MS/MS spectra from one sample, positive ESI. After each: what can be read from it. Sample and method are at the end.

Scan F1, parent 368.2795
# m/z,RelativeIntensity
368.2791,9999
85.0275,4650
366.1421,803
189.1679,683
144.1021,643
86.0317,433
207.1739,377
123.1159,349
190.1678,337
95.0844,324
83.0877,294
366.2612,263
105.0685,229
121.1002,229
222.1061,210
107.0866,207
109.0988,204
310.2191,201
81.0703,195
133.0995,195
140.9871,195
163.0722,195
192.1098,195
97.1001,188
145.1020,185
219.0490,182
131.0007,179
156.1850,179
Ion formula C21H38NO4+; adduct and structure open. This scan alone may not settle the call. Eluted at 4.2 min.
Peak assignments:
- 368.2791 precursor
- 207.1739 C14H23O+
- 144.1021 C7H14NO2+
- 123.1159 C9H15+
- 121.1002 C9H13+
- 85.0275 C4H5O2+
- 81.0703 C6H9+

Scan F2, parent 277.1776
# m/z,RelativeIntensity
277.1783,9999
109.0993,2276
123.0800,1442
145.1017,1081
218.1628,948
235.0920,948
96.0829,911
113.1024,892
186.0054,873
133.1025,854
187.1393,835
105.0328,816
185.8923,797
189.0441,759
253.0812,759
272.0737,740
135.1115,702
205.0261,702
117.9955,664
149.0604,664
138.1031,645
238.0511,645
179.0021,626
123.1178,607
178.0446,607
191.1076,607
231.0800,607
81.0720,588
Tentative composition C15H26NaO3+. This ion alone may not settle the call. Eluted at 4.2 min.

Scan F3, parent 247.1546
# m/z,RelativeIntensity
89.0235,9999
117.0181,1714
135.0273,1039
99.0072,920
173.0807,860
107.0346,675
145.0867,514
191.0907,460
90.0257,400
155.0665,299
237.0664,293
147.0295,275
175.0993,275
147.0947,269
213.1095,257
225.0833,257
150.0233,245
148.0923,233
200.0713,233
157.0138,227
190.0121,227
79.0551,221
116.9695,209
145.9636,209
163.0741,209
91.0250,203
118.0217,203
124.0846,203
Likely formula C12H22O5 ([M+H]+, ion C12H23O5+). This scan alone may not settle the call. Eluted at 4.2 min.
Candidates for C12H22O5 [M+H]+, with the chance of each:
- 0.16 butyl 2-(2-butoxy-2-oxoethoxy)acetate, CCCCOC(=O)COCC(=O)OCCCC
- 0.15 dibutyl (s)-malate, CCCCOC(=O)CC(O)C(=O)OCCCC
- 0.69 other
Peak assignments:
- 191.0907 C8H15O5+ (loss of C4H8)
- 173.0807 C8H13O4+ (loss of C4H10O)
- 145.0867 C7H13O3+
- 117.0181 C4H5O4+
- 107.0346 C3H7O4+
- 99.0072 C4H3O3+
- 89.0235 C3H5O3+

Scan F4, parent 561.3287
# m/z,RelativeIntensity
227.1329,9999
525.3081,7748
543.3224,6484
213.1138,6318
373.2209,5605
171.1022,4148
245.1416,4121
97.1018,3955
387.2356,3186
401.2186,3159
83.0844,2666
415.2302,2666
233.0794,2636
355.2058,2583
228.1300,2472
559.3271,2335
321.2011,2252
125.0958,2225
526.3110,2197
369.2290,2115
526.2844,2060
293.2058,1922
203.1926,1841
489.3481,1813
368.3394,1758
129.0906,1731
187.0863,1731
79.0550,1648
Tentative composition C28H49O11+. This scan alone may not settle the call. Eluted at 4.2 min.

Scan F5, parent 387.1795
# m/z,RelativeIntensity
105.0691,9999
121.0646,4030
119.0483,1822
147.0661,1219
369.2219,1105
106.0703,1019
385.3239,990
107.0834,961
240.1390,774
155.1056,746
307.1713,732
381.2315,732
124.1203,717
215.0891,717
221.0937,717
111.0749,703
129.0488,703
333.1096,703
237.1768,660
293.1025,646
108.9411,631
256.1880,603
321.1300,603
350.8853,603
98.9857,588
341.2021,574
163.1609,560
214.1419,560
Likely formula C22H26O6 ([M+H]+, ion C22H27O6+). Eluted at 4.3 min.
Candidates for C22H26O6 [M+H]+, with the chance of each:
- 0.38 Cc1ccc(C2OC3COC(c4ccc(C)cc4)OC3C(C(O)CO)O2)cc1
- 0.10 Cc1ccc(C2OC3COC(c4ccccc4C)OC3C(C(O)CO)O2)cc1
- 0.07 Cc1ccc(C2OCC(C(O)C(O)C3COC(c4ccc(C)cc4)O3)O2)cc1
- 0.05 Cc1cccc(C2OC3COC(c4cccc(C)c4)OC3C(C(O)CO)O2)c1
- 0.03 Cc1ccccc1C1OC2COC(c3ccccc3C)OC2C(C(O)CO)O1
- 0.37 other
Peak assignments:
- 293.1025 C15H17O6+ (loss of C7H10)
- 155.1056 C9H15O2+
- 121.0646 C8H9O+
- 119.0483 C8H7O+
- 105.0691 C8H9+

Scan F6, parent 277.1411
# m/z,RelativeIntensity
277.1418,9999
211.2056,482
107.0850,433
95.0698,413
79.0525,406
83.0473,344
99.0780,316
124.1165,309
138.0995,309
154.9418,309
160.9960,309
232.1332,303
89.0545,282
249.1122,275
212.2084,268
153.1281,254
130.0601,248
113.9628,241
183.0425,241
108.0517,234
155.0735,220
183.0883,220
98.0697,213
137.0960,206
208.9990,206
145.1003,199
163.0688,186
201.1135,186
Tentative composition C14H22NaO4+. This scan alone may not settle the call. Eluted at 4.3 min.

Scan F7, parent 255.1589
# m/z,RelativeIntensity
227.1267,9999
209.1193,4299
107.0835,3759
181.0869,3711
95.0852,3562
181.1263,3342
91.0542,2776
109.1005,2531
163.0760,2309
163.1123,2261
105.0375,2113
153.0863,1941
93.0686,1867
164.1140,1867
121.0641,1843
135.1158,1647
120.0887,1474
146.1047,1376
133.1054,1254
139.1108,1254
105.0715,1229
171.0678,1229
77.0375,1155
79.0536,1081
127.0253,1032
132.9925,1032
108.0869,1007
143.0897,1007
Tentative composition C14H23O4+. Eluted at 4.3 min.

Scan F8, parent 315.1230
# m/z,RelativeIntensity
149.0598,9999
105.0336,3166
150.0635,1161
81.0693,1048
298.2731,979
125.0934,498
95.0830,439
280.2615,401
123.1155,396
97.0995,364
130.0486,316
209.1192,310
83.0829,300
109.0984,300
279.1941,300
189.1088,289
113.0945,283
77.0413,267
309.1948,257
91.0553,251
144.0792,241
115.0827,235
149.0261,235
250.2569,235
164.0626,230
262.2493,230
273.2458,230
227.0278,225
[M+H]+ of C18H18O5; a weak lead is Diethylene glycol dibenzoate, O=C(OCCOCCOC(=O)c1ccccc1)c1ccccc1 or something close to it. This scan alone may not settle the call. Eluted at 4.3 min.
Candidates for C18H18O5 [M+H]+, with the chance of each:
- 0.39 Diethylene glycol dibenzoate, O=C(OCCOCCOC(=O)c1ccccc1)c1ccccc1
- 0.61 other
Peak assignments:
- 149.0598 C9H9O2+
- 105.0336 C7H5O+
- 81.0693 C6H9+

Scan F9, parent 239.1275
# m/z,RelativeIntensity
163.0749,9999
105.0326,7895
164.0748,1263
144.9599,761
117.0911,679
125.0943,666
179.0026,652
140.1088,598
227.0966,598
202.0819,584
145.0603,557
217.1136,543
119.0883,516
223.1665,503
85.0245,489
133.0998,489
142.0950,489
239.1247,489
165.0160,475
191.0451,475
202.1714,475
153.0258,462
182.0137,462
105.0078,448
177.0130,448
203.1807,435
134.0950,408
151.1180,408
Likely formula C13H18O4 ([M+H]+, ion C13H19O4+). Class: Benzene and substituted derivatives. This scan alone may not settle the call. Eluted at 4.3 min.
Peak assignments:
- 239.1247 precursor
- 163.0749 C10H11O2+ (loss of C3H8O2)
- 117.0911 C6H13O2+
- 105.0326 C7H5O+

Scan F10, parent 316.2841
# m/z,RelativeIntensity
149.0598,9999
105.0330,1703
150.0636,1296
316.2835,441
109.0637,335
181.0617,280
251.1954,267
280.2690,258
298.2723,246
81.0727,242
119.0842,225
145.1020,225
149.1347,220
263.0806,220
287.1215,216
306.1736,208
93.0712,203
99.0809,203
Ion formula C18H38NO3+; adduct and structure open. This scan alone may not settle the call. Eluted at 4.3 min.

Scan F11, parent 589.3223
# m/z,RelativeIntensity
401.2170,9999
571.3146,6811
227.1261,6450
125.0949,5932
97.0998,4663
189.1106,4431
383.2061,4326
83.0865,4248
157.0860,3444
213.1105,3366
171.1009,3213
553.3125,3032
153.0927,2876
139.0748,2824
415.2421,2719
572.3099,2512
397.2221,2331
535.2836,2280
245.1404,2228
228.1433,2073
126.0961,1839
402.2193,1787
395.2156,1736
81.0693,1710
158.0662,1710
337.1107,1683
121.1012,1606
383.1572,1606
Tentative composition C29H49O12+. This ion alone may not settle the call. Eluted at 4.3 min.

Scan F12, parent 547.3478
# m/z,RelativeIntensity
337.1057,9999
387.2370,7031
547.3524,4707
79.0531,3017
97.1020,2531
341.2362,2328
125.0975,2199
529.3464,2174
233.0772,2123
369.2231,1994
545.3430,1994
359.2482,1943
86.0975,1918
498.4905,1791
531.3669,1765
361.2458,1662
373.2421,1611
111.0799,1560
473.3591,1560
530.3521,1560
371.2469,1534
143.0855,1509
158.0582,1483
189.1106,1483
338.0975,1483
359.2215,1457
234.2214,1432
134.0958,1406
By mass alone: 143.0855 C11H11+, 134.0958 C9H12N+, 111.0799 C7H11O+. Eluted at 4.4 min.

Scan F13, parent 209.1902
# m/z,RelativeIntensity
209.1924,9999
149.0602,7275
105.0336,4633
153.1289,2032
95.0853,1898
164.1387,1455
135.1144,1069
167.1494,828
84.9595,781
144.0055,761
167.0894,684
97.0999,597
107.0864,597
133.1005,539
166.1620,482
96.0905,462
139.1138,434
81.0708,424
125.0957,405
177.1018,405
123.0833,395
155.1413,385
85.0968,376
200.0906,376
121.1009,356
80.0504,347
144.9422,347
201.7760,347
By mass alone: 125.0957 C8H13O+, 95.0853 C7H11+. Eluted at 4.4 min.

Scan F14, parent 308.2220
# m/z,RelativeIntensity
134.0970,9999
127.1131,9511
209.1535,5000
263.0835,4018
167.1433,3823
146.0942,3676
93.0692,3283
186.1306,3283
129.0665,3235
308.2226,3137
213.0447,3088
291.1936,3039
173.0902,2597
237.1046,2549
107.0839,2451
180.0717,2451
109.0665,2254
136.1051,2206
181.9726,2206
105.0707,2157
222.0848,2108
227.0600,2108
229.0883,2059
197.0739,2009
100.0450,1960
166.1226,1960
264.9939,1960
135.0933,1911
Likely formula C18H29NO3 ([M+H]+, ion C18H30NO3+). Eluted at 4.4 min.

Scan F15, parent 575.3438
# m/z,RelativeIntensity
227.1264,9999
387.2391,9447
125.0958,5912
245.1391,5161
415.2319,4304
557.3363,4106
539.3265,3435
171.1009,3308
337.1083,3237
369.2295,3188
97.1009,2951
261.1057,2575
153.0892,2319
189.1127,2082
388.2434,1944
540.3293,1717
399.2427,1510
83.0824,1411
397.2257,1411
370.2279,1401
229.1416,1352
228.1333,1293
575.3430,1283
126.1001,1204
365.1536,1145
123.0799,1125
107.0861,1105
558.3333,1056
Tentative composition C29H51O11+. This scan alone may not settle the call. Eluted at 4.4 min.

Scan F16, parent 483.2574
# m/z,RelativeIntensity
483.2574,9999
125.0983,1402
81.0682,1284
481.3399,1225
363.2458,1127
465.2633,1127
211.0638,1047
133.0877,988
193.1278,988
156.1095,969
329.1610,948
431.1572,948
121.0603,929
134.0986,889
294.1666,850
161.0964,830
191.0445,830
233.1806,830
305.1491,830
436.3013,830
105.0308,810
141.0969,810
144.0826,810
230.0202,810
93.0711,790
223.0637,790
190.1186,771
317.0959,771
Ion formula C23H40NaO9+; adduct and structure open. This ion alone may not settle the call. Eluted at 4.5 min.

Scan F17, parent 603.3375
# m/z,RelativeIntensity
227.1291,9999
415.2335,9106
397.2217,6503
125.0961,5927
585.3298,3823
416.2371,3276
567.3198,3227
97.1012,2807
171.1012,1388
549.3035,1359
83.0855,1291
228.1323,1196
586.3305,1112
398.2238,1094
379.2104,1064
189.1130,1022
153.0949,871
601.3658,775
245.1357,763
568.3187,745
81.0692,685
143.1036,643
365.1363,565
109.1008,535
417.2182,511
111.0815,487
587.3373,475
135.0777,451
Tentative composition C30H51O12+. This scan alone may not settle the call. Eluted at 4.5 min.
Peak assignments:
- 415.2335 C21H35O8+
- 397.2217 C21H33O7+
- 379.2104 C21H31O6+
- 171.1012 C9H15O3+
- 125.0961 C8H13O+
- 109.1008 C8H13+
- 97.1012 C7H13+
- 83.0855 C6H11+
- 81.0692 C6H9+

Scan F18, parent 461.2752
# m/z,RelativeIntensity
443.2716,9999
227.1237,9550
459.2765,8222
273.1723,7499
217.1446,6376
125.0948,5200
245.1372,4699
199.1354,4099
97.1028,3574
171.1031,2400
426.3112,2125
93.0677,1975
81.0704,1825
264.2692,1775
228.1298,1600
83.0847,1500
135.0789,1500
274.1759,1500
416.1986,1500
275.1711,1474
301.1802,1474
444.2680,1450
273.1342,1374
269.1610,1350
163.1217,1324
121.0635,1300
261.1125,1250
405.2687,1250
Ion formula C23H41O9+; adduct and structure open. This scan alone may not settle the call. Much of the strong signal is not assigned to this ion. Eluted at 4.5 min.

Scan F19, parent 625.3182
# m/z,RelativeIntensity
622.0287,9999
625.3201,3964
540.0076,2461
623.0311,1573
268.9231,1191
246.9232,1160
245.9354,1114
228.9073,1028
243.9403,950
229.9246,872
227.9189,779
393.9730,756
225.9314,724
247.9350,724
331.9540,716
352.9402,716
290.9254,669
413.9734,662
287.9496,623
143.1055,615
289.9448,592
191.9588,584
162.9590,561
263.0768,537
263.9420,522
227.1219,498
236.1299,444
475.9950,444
Tentative composition C30H50NaO12+. This ion alone may not settle the call. Much of the strong signal is not assigned to this ion. Eluted at 4.5 min.

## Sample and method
Species: Homo sapiens
Acquired on: maXis
This injection: recent antibiotic use: <1 month; extract: ethanol extraction; material: stool
Title: CMI - UVA Fecal Metabolomics 10.11.2018
